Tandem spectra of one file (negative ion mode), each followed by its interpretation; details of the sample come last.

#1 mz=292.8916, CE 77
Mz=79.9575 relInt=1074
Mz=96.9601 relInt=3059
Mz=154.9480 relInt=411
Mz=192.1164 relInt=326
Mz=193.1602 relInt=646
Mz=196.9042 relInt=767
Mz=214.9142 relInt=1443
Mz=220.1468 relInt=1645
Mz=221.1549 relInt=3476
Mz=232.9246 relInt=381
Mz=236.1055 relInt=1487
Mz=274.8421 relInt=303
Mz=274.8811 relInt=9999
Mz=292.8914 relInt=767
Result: Reads as inorganic or metal-containing ion. A better scan would help confirm this. The spectrum may be mixed. Eluted at 80 s.

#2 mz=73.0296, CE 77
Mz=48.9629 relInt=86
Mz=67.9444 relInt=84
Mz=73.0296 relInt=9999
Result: Ion formula C3H5O2-; adduct and structure open. A better scan would help confirm this. Eluted at 80 s.

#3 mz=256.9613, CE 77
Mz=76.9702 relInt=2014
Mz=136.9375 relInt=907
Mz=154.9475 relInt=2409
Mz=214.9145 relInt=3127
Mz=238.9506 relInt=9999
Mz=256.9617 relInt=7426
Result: Reads as inorganic or metal-containing ion. Eluted at 81 s.

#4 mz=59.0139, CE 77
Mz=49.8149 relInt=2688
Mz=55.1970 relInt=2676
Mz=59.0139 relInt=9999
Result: Ion formula C2H3O2-; adduct and structure open. A better scan would help confirm this. Eluted at 81 s.

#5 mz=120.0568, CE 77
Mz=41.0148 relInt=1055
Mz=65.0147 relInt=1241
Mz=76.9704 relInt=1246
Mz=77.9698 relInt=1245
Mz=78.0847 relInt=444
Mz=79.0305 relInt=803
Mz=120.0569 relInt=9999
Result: C6H6N3-; most likely C6H7N3 as [M-H]-. No structure assigned. Eluted at 82 s.
Annotated peaks: 65.0147: C3HN2- (C3H5N lost) | 79.0305: C4H3N2- (C2H3N lost) | 120.0569: C6H6N3- precursor
Possible structures for C6H7N3 [M-H]- (probability): 2,5-dimethyl-1H-imidazole-4-carbonitrile, Cc1nc(C#N)c(C)[nH]1: 7% | 3,5-dimethyl-1H-pyrazole-4-carbonitrile, Cc1n[nH]c(C)c1C#N: 6% | other: 87%

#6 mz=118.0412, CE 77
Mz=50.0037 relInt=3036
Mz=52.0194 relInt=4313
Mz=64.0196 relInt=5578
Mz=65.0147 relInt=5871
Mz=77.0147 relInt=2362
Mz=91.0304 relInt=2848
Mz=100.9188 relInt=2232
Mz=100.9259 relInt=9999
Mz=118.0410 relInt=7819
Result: C6H4N3-; most likely C6H5N3 as [M-H]-. No structure assigned. Eluted at 82 s.
Annotated peaks: 50.0037: C3N- (C3H4N2 lost) | 52.0194: C3H2N- (C3H2N2 lost) | 64.0196: C4H2N- (C2H2N2 lost) | 65.0147: C3HN2- (C3H3N lost) | 77.0147: C4HN2- (C2H3N lost) | 91.0304: C5H3N2- (HCN lost) | 118.0410: C6H4N3- precursor
Possible structures for C6H5N3 [M-H]- (probability): 5H-pyrrolo[2,3-b]pyrazine, c1cnc2[nH]ccc2n1: 7% | propane-1,1,3-tricarbonitrile, N#CCCC(C#N)C#N: 5% | Pyrazolopyrimidine, c1cnc2ccnn2c1: 3% | other: 85%

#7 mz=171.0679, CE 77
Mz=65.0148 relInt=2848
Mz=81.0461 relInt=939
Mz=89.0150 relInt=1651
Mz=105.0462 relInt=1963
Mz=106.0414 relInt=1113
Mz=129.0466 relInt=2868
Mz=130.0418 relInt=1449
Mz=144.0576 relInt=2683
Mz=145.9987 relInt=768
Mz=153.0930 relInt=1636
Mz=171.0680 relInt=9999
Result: C9H7N4-; most likely C9H8N4 as [M-H]-. No structure assigned. A better scan would help confirm this. The spectrum may be mixed. Eluted at 83 s.
Annotated peaks: 65.0148: C3HN2- | 105.0462: C6H5N2- (C3H2N2 lost) | 106.0414: C5H4N3- (C4H3N lost) | 129.0466: C8H5N2- (CH2N2 lost) | 130.0418: C7H4N3- (C2H3N lost) | 144.0576: C8H6N3- (HCN lost) | 171.0680: C9H7N4- precursor
Possible structures for C9H8N4 [M-H]- (probability): CN(C=CC=C(C#N)C#N)CC#N: 10% | other: 90%

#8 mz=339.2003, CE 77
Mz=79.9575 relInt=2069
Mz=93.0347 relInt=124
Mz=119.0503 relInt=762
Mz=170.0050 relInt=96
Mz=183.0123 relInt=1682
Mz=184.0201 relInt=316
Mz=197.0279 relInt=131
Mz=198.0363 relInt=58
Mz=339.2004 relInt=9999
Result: Likely calcium adduct ion: CaC13H35N2O3S-. Eluted at 84 s.

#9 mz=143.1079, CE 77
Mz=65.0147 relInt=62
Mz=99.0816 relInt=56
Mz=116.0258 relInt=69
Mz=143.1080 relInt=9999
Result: C8H15O2-; most likely C8H16O2 as [M-H]-. No structure assigned. Eluted at 84 s.

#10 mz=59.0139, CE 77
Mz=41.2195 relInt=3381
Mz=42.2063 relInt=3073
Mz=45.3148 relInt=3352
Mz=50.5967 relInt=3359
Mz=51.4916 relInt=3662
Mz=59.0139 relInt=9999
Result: Ion formula C2H3O2-; adduct and structure open. A better scan would help confirm this. Eluted at 84 s.

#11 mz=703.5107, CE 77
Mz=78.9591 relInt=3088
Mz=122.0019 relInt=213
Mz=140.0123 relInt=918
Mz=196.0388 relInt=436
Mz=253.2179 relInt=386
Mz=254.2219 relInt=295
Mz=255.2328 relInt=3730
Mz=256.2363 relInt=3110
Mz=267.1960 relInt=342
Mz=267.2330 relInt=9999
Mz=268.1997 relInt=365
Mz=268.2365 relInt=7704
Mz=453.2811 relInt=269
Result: Lipid PE 33:1 (C38H74NO8P, [M-H]-); chains and positions are not fixed. What was isolated is the M+1 isotope of that ion. Eluted at 85 s.

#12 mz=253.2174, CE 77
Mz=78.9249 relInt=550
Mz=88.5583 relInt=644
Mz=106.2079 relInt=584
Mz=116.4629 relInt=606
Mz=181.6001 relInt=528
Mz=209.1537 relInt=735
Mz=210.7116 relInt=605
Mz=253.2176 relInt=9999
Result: Ion formula C16H29O2-; adduct and structure open. A better scan would help confirm this. Eluted at 86 s.

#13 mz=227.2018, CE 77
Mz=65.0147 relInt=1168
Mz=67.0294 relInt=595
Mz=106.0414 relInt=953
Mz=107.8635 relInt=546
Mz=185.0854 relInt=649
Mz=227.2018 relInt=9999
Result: Ion formula C14H27O2-; adduct and structure open. Possibly formed in the source. Eluted at 86 s.

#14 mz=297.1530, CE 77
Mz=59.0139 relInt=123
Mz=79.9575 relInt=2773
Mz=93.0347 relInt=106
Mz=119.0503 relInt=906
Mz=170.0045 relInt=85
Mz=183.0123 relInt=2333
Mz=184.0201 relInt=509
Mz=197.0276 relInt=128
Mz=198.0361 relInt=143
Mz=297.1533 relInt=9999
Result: [M-H]- of C16H26O3S; a weak lead is 4-decan-3-ylbenzenesulfonic acid, CCCCCCCC(CC)c1ccc(S(=O)(=O)O)cc1 or something close to it. Likely class: Benzene and substituted derivatives. Eluted at 87 s.
Annotated peaks: 59.0139: C2H3O2- | 119.0503: C8H7O- | 183.0123: C8H7O3S- | 184.0201: C8H8O3S-• | 197.0276: C9H9O3S- | 297.1533: C16H25O3S- precursor
Possible structures for C16H26O3S [M-H]- (probability): 4-decan-3-ylbenzenesulfonic acid, CCCCCCCC(CC)c1ccc(S(=O)(=O)O)cc1: 26% | 4-decan-5-ylbenzenesulfonic acid, CCCCCC(CCCC)c1ccc(S(=O)(=O)O)cc1: 13% | C10-LAS, CCCCCCC(CCC)c1ccc(S(=O)(=O)O)cc1: 10% | 4-decan-2-ylbenzenesulfonic acid, CCCCCCCCC(C)c1ccc(S(=O)(=O)O)cc1: 9% | other: 42%

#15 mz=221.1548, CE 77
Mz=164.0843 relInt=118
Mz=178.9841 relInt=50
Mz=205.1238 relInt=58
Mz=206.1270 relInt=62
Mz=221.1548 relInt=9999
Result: [M-H]- of C14H22O2; a weak lead is 2,5-Di-tert-butylhydroquinone, CC(C)(C)c1cc(O)c(C(C)(C)C)cc1O or something close to it. Eluted at 88 s.
Annotated peaks: 164.0843: C10H12O2-• | 205.1238: C13H17O2- (CH4 lost) | 221.1548: C14H21O2- precursor
Possible structures for C14H22O2 [M-H]- (probability): 2,5-Di-tert-butylhydroquinone, CC(C)(C)c1cc(O)c(C(C)(C)C)cc1O: 37% | 2,6-Di-tert-butylhydroquinone, CC(C)(C)c1cc(O)cc(C(C)(C)C)c1O: 18% | 3,5-ditert-butylbenzene-1,2-diol, CC(C)(C)c1cc(O)c(O)c(C(C)(C)C)c1: 4% | other: 41%

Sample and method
Instrument: Thermo Orbitrap Exploris 240
Sample: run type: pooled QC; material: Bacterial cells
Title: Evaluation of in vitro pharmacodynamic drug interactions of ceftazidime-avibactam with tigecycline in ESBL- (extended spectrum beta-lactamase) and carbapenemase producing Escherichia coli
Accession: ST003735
